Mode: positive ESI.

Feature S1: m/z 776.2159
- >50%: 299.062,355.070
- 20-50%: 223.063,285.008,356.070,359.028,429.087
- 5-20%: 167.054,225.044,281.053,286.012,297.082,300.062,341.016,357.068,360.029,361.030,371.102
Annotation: Reads as siloxane background ion. Confidence 0.95. RT 811 s.

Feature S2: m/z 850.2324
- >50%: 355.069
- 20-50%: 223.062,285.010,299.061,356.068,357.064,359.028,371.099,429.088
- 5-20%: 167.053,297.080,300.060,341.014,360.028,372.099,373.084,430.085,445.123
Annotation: Reads as siloxane background ion. Confidence 0.95. RT 857 s.

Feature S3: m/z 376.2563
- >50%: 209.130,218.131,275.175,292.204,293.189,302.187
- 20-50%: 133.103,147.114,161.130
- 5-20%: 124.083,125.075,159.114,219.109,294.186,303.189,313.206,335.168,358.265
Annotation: [M+H]+ of C21H33N3O3; best candidate, uncertain: CC(C)(C)C(=O)Nc1cc(NC(=O)C(C)(C)C)cc(NC(=O)C(C)(C)C)c1. This scan alone may not settle the call. Confidence 0.60. RT 253 s.
Ranked candidates for C21H33N3O3 [M+H]+: 0.60 CC(C)(C)C(=O)Nc1cc(NC(=O)C(C)(C)C)cc(NC(=O)C(C)(C)C)c1 | 0.40 none of these
Peak assignments: m/z 302.187 C17H24N3O2+ (loss of C4H10O) | m/z 294.186 C20H24NO+ (loss of CH10N2O2) | m/z 275.175 C16H23N2O2+ | m/z 209.130 C11H17N2O2+ | m/z 161.130 C7H17N2O2+ | m/z 159.114 C7H15N2O2+ | m/z 147.114 C6H15N2O2+ | m/z 133.103 C10H13+

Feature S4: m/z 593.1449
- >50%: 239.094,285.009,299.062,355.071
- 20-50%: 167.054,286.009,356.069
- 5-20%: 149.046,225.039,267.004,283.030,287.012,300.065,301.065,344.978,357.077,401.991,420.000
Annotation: Reads as siloxane background ion. Confidence 0.95. RT 687 s.

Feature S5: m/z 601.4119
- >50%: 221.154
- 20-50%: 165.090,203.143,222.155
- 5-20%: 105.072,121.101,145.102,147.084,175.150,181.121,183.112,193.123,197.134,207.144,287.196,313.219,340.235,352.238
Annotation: Best ion formula, uncertain: C36H57O7+. Confidence 0.53. RT 661 s.
Peak assignments: m/z 313.219 C21H29O2+ | m/z 221.154 C14H21O2+ | m/z 203.143 C14H19O+ | m/z 197.134 C15H17+ | m/z 193.123 C12H17O2+ | m/z 181.121 C11H17O2+ | m/z 165.090 C10H13O2+ | m/z 145.102 C11H13+ | m/z 121.101 C9H13+ | m/z 105.072 C8H9+

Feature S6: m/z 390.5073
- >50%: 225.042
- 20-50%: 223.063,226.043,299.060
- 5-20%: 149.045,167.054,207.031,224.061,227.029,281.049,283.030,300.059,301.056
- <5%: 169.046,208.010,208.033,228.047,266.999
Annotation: Reads as siloxane background ion. Confidence 0.95. RT 398 s.

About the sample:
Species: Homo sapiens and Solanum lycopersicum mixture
Mass spectrometer: maXis
Sample: material: mixture of human serum (NIST SRM 1950), human fecal extracts and tomato seedling extract; serum percent: 75; extract: 70/30 methanol/water, SPE Oasis HLB
Study: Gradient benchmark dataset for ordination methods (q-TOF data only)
